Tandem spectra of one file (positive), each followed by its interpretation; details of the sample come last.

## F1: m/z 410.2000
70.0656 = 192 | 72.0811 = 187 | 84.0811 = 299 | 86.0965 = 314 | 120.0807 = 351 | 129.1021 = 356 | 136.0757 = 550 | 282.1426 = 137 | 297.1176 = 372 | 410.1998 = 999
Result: Likely formula C16H29N5O6 ([M+Na]+, ion C16H29N5NaO6+). A better scan would help confirm this. RT = 35 s.
Annotated peaks: 70.0656: C4H8N+ | 72.0811: C4H10N+ | 84.0811: C5H10N+ | 86.0965: C5H12N+ | 120.0807: C8H10N+ | 129.1021: C6H13N2O+ | 136.0757: C8H10NO+ | 282.1426: C11H21N3NaO4+ | 297.1176: C10H18N4NaO5+ | 410.1998: precursor

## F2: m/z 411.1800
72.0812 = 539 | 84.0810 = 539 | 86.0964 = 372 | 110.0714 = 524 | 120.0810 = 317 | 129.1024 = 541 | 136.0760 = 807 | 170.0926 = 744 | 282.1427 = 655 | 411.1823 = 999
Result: By mass alone: 170.0926 C7H12N3O2+, 136.0760 C8H10NO+, 129.1024 C6H13N2O+, 120.0810 C8H10N+, 110.0714 C5H8N3+, 86.0964 C5H12N+, 84.0810 C5H10N+, 72.0812 C4H10N+. RT = 33 s

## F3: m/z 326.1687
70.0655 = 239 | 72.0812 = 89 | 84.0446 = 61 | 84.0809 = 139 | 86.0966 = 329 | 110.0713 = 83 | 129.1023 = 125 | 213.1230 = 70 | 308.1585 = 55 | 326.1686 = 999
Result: Likely formula C13H25N3O5 ([M+Na]+, ion C13H25N3NaO5+). RT = 32 s.
Annotated peaks: 70.0655: C4H8N+ | 72.0812: C4H10N+ | 84.0446: C4H6NO+ | 84.0809: C5H10N+ | 86.0966: C5H12N+ | 110.0713: C5H8N3+ | 129.1023: C6H13N2O+ | 213.1230: C10H17N2O3+ | 308.1585: C13H23N3NaO4+ (loss of H2O) | 326.1686: precursor

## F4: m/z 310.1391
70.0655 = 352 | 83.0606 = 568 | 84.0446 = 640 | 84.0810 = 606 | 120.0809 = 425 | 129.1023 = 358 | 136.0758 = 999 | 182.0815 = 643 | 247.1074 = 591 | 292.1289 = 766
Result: [M+H]+ of C14H19N3O5; probably Gln-Tyr, NC(=O)CCC(N)C(=O)NC(Cc1ccc(O)cc1)C(=O)O or a near isomer. Class: Carboxylic acids and derivatives. RT = 29 s.
Annotated peaks: 70.0655: C4H8N+ | 83.0606: C4H7N2+ | 84.0446: C4H6NO+ | 84.0810: C5H10N+ | 120.0809: C8H10N+ | 129.1023: C6H13N2O+ | 136.0758: C8H10NO+ | 182.0815: C9H12NO3+ | 247.1074: C13H15N2O3+ (loss of CH5NO2) | 292.1289: C14H18N3O4+ (loss of H2O)
Candidates for C14H19N3O5 [M+H]+, with the chance of each: Gln-Tyr, NC(=O)CCC(N)C(=O)NC(Cc1ccc(O)cc1)C(=O)O, p=72% | NC(=O)CCC(N)C(=O)OC(=O)C(N)Cc1ccc(O)cc1, p=4% | none of these, p=24%

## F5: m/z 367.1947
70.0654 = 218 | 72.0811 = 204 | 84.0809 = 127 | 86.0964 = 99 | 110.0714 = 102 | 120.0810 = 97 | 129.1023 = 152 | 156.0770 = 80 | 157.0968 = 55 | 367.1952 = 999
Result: Likely formula C15H28N4O5 ([M+Na]+, ion C15H28N4NaO5+). This ion alone may not settle the call. RT = 34 s.
Annotated peaks: 70.0654: C4H8N+ | 72.0811: C4H10N+ | 84.0809: C5H10N+ | 86.0964: C5H12N+ | 110.0714: C5H8N3+ | 120.0810: C8H10N+ | 129.1023: C6H13N2O+ | 156.0770: C6H10N3O2+ | 157.0968: C7H13N2O2+ | 367.1952: precursor

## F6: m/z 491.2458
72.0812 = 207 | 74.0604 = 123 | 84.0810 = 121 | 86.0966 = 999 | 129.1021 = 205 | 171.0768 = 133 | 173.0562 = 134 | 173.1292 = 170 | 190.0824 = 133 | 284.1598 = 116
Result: By mass alone: 173.0562 C6H9N2O4+, 171.0768 C7H11N2O3+, 129.1021 C6H13N2O+, 86.0966 C5H12N+, 84.0810 C5H10N+, 74.0604 C3H8NO+, 72.0812 C4H10N+. RT = 30 s

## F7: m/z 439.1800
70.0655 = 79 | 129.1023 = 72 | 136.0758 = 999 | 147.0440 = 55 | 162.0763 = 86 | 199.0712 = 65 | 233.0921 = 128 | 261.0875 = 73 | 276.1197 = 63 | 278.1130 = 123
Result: Likely formula C19H26N4O8 ([M+H]+, ion C19H27N4O8+). RT = 33 s.
Annotated peaks: 70.0655: C4H8N+ | 129.1023: C6H13N2O+ | 136.0758: C8H10NO+ | 147.0440: C9H7O2+ | 162.0763: C6H12NO4+ | 199.0712: C8H11N2O4+ | 233.0921: C12H13N2O3+ | 261.0875: C13H13N2O4+ | 276.1197: C10H18N3O6+ | 278.1130: C13H16N3O4+

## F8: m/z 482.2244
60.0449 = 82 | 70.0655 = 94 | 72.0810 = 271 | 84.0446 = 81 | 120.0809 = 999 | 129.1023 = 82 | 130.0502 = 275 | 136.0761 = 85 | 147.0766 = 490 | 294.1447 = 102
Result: Best ion formula, uncertain: C19H33N5NaO8+. This ion alone may not settle the call. RT = 35 s.
Annotated peaks: 60.0449: C2H6NO+ | 70.0655: C4H8N+ | 72.0810: C4H10N+ | 84.0446: C4H6NO+ | 120.0809: C8H10N+ | 129.1023: C6H13N2O+ | 130.0502: C5H8NO3+ | 136.0761: C8H10NO+ | 147.0766: C5H11N2O3+ | 294.1447: C14H20N3O4+

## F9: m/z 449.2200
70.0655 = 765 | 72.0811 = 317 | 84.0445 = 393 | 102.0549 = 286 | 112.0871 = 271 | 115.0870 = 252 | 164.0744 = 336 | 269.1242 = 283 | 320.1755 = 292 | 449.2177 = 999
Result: By mass alone: 115.0870 C5H11N2O+, 112.0871 C5H10N3+, 102.0549 C4H8NO2+, 84.0445 C4H6NO+, 72.0811 C4H10N+, 70.0655 C4H8N+. Ranked ion formulas (unconfirmed): C22H33N4O4S+ (score 0.10, explains 100%). RT = 31 s

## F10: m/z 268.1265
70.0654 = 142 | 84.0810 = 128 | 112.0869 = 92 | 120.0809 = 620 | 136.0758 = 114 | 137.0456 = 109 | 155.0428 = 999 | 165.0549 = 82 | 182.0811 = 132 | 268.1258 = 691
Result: Likely formula C10H19N3O4 ([M+Na]+, ion C10H19N3NaO4+). Class: Carboxylic acids and derivatives. RT = 31 s.
Annotated peaks: 70.0654: C4H8N+ | 84.0810: C5H10N+ | 112.0869: C5H10N3+ | 120.0809: C8H10N+ | 136.0758: C8H10NO+ | 155.0428: C4H8N2NaO3+ | 165.0549: C9H9O3+ | 182.0811: C9H12NO3+ (loss of CH7N2NaO) | 268.1258: precursor

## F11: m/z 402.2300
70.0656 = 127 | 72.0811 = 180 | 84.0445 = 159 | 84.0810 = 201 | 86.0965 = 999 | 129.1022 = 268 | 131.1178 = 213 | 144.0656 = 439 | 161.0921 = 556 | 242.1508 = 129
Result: By mass alone: 161.0921 C6H13N2O3+, 144.0656 C6H10NO3+, 131.1178 C6H15N2O+, 129.1022 C6H13N2O+, 86.0965 C5H12N+, 84.0810 C5H10N+, 84.0445 C4H6NO+, 72.0811 C4H10N+, 70.0656 C4H8N+. RT = 33 s

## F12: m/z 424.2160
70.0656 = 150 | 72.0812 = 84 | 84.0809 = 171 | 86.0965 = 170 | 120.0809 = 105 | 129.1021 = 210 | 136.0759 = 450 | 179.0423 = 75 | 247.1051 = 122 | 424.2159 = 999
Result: Best ion formula, uncertain: C17H31N5NaO6+. RT = 30 s.
Annotated peaks: 70.0656: C4H8N+ | 72.0812: C4H10N+ | 84.0809: C5H10N+ | 86.0965: C5H12N+ | 120.0809: C8H10N+ | 129.1021: C6H13N2O+ | 136.0759: C8H10NO+ | 179.0423: C6H8N2NaO3+ | 247.1051: C11H16N2NaO3+ | 424.2159: precursor

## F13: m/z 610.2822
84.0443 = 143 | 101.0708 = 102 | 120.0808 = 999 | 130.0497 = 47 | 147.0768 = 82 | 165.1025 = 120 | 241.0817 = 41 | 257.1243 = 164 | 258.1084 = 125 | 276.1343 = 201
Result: Best ion formula, uncertain: C26H40N7O10+. Class: Polypeptides. A better scan would help confirm this. RT = 35 s.
Annotated peaks: 84.0443: C4H6NO+ | 101.0708: C4H9N2O+ | 120.0808: C8H10N+ | 130.0497: C5H8NO3+ | 147.0768: C5H11N2O3+ | 165.1025: C9H13N2O+ | 241.0817: C10H13N2O5+ | 258.1084: C10H16N3O5+ | 276.1343: C14H18N3O3+

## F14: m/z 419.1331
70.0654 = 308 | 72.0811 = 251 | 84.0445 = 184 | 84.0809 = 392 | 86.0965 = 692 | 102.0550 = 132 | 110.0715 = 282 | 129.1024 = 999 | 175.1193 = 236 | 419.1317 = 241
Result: By mass alone: 129.1024 C6H13N2O+, 110.0715 C5H8N3+, 102.0550 C4H8NO2+, 86.0965 C5H12N+, 84.0809 C5H10N+, 84.0445 C4H6NO+, 72.0811 C4H10N+, 70.0654 C4H8N+. RT = 28 s

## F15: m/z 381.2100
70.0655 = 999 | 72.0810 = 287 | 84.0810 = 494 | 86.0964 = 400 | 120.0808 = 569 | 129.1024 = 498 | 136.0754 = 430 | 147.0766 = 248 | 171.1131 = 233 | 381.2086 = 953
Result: By mass alone: 171.1131 C8H15N2O2+, 147.0766 C5H11N2O3+, 129.1024 C6H13N2O+, 120.0808 C8H10N+, 86.0964 C5H12N+, 84.0810 C5H10N+, 72.0810 C4H10N+, 70.0655 C4H8N+. RT = 36 s

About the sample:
Organism: Mus musculus
Mass spectrometer: Q Exactive
Study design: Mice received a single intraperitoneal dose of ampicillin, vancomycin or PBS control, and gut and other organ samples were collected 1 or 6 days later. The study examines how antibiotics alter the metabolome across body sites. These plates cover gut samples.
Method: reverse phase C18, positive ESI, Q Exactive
Extract: methanol-water (1:1)
Material: stomach
Project: ABX 3D Mouse Plates 1-16
